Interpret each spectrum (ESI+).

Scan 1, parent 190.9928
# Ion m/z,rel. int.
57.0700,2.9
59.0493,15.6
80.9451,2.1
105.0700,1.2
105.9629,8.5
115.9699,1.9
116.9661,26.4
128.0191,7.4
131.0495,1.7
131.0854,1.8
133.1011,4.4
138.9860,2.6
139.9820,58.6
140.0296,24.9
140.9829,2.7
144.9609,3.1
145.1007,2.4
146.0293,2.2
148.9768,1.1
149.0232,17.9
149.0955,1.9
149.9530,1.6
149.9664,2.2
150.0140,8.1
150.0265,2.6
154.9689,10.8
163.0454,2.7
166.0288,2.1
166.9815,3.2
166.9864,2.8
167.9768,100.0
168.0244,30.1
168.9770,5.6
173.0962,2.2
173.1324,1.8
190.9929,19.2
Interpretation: Reads as inorganic or metal-containing ion. (p = 0.80). Elutes at 4.3 min.

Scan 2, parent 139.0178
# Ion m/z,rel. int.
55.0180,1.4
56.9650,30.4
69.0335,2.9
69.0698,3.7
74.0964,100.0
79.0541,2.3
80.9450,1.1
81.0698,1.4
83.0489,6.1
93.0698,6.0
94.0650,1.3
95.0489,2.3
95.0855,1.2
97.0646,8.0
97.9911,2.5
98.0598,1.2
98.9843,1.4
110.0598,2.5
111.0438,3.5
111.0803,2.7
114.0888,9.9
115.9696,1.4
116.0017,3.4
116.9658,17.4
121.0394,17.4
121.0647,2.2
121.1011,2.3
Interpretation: No confident match or formula. Elutes at 4.3 min.

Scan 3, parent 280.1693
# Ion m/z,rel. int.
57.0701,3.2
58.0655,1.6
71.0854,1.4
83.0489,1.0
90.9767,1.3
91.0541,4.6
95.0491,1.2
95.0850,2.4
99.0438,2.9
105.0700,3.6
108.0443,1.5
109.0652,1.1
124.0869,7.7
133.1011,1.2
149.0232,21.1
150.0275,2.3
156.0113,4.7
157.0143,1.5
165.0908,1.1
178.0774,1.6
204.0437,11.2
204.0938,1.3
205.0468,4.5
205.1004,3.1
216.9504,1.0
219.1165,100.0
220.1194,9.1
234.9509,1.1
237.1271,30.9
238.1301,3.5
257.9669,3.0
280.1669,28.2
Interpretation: Best ion formula, uncertain: C19H22NO+. (p = 0.51). Elutes at 4.3 min.
Annotated peaks: m/z 91.0541 C7H7+ | m/z 219.1165 C17H15+ (loss of C2H7NO) | m/z 237.1271 C17H17O+ (loss of C2H5N) | m/z 280.1669 precursor

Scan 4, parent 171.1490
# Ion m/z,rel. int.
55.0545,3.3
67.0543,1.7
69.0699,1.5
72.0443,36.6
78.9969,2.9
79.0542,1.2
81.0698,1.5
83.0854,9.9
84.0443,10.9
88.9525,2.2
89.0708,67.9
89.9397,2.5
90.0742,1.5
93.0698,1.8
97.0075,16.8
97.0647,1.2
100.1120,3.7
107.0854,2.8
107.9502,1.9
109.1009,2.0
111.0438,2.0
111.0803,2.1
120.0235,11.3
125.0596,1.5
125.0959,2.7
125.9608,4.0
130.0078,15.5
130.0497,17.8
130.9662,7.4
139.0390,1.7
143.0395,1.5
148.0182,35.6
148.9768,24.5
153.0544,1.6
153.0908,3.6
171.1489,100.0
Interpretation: [M+H]+ of C9H18N2O; a weak lead is 3-Cyclohexyl-1,1-dimethylurea, CN(C)C(=O)NC1CCCCC1 or something close to it. Elutes at 4.4 min.

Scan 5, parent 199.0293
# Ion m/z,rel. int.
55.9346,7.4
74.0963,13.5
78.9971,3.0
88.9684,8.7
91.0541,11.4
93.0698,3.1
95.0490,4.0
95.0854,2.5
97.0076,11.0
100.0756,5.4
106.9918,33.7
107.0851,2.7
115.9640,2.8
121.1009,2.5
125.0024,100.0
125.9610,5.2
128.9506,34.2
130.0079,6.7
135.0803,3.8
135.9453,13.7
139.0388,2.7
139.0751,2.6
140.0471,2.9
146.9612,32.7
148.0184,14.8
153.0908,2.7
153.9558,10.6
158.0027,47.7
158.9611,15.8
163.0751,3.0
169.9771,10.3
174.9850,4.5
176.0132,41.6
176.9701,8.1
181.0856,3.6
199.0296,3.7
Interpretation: Unassigned. Elutes at 4.4 min.

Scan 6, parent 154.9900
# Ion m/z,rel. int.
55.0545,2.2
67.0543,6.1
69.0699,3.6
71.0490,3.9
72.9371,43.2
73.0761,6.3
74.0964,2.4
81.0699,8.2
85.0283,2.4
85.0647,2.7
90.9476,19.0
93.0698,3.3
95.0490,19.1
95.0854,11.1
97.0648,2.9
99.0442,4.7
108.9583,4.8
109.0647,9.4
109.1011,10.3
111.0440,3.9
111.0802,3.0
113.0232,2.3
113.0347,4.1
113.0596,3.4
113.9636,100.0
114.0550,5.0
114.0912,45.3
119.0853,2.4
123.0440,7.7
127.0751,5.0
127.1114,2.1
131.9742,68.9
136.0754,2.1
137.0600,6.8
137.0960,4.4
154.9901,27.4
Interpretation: Reads as iron adduct ion (FeC4H7N2O+). (p = 0.93). Elutes at 4.4 min.

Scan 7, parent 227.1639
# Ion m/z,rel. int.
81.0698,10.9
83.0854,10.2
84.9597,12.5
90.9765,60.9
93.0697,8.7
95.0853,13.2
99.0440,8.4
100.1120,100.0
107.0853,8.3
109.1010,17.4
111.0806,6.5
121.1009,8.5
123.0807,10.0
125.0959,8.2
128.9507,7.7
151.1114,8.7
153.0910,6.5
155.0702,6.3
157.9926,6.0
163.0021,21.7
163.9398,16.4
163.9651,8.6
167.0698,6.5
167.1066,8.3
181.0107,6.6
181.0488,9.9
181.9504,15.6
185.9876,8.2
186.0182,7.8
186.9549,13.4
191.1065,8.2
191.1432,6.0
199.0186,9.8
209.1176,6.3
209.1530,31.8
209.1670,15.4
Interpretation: Best ion formula, uncertain: C13H23O3+. Some main peaks are unassigned, so the spectrum may be mixed. Elutes at 4.4 min.

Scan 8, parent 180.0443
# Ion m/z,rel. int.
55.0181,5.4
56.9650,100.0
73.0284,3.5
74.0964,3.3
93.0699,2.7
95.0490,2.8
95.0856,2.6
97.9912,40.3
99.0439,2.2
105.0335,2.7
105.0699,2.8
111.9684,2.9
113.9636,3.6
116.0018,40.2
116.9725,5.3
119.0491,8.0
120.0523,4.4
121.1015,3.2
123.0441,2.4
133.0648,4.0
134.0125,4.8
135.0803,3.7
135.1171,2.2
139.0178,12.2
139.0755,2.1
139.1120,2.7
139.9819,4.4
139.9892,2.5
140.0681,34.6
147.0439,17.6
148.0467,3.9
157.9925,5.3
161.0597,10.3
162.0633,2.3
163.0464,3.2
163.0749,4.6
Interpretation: Reads as calcium adduct ion (CaC6H10N3O+). This scan alone may not settle the call. (p = 0.92). Elutes at 4.4 min.

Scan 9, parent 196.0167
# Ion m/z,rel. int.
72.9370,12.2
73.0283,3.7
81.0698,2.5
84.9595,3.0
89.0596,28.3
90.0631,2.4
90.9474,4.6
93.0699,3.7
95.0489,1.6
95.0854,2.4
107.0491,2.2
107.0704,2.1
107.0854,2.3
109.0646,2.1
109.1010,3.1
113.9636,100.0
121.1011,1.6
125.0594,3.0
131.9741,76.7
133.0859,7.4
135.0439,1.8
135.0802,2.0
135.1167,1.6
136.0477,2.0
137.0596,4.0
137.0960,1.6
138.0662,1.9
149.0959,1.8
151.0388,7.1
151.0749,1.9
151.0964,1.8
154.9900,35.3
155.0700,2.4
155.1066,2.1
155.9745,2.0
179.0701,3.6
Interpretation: Reads as iron adduct ion (FeC6H10N3O+). (p = 0.73). Elutes at 4.4 min.

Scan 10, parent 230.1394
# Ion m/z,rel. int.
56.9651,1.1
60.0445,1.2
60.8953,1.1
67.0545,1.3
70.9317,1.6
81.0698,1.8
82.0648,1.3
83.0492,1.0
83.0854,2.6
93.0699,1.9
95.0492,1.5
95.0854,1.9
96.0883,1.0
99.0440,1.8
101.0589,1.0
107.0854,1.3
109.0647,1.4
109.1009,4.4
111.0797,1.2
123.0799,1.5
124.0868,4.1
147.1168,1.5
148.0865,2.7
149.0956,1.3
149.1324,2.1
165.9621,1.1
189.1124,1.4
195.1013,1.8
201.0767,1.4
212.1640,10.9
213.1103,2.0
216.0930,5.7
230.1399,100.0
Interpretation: Best ion formula, uncertain: C12H16N5+. The call may need more than this one scan. Elutes at 4.5 min.

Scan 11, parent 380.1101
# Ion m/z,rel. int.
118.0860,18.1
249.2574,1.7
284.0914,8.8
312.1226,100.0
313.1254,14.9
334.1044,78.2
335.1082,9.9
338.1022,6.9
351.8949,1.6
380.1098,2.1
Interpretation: Likely formula C19H19NO6 ([M+Na]+, ion C19H19NNaO6+). This ion alone may not settle the call. (p = 0.82). Elutes at 4.5 min.
Annotated peaks: m/z 118.0860 C5H12NO2+ | m/z 284.0914 C16H14NO4+ (loss of C3H5NaO2) | m/z 312.1226 C18H18NO4+ (loss of CHNaO2) | m/z 334.1044 C18H17NNaO4+ (loss of CH2O2) | m/z 338.1022 C19H16NO5+ (loss of H3NaO) | m/z 380.1098 precursor

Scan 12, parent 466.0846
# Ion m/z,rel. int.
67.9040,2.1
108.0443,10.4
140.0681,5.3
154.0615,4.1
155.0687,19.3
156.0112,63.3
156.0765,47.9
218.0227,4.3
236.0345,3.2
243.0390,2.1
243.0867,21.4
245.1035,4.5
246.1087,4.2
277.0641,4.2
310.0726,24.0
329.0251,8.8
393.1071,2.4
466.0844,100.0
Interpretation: [M+H]+ of C18H19N5O6S2, probably COc1cc(NS(=O)(=O)c2ccc(NS(=O)(=O)c3ccc(N)cc3)cc2)nc(OC)n1. (p = 0.74). Elutes at 4.5 min.
Candidates for C18H19N5O6S2 [M+H]+, with the chance of each: COc1cc(NS(=O)(=O)c2ccc(NS(=O)(=O)c3ccc(N)cc3)cc2)nc(OC)n1 74% | something else 26%
Annotated peaks: m/z 108.0443 C6H6NO+ | m/z 154.0615 C6H8N3O2+ (*Nc1cc(OC)nc(OC)n1) | m/z 155.0687 C6H9N3O2+• | m/z 156.0112 C6H6NO2S+ (*S(=O)(=O)c1ccc(N)cc1) | m/z 156.0765 C6H10N3O2+ (*Nc1cc(OC)nc(OC)n1) | m/z 245.1035 C12H13N4O2+ | m/z 310.0726 C12H14N4O4S+• | m/z 329.0251 C12H13N2O5S2+ | m/z 466.0844 precursor

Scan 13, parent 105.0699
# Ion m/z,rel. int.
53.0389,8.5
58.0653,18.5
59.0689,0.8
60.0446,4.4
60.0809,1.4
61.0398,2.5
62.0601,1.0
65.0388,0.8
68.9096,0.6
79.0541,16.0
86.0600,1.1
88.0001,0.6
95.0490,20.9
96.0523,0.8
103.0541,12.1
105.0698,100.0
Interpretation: The ion is C8H9+. Elutes at 4.5 min.

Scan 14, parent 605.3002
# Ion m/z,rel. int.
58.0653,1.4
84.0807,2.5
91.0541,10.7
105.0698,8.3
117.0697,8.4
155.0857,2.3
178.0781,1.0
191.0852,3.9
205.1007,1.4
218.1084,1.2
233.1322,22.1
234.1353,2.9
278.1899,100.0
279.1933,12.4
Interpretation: Tentative formulas, best first: C30H45N4O7S+ (score 0.11, explains 100%). Small ions: 117.0697 C9H9+, 105.0698 C8H9+, 91.0541 C7H7+. Elutes at 4.5 min.

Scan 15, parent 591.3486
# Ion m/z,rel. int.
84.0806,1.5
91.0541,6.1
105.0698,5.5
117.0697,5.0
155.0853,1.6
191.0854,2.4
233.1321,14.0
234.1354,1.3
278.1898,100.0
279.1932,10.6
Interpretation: Small ions: 117.0697 C9H9+, 105.0698 C8H9+, 91.0541 C7H7+. Elutes at 4.5 min.

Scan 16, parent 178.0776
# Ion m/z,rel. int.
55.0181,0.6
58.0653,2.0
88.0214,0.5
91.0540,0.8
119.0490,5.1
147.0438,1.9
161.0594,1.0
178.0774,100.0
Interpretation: Unknown. Elutes at 4.5 min.

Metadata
MS platform: Q Exactive
Method: C18 positive ESI Q Exactive Plus
Run type: standard
Dataset: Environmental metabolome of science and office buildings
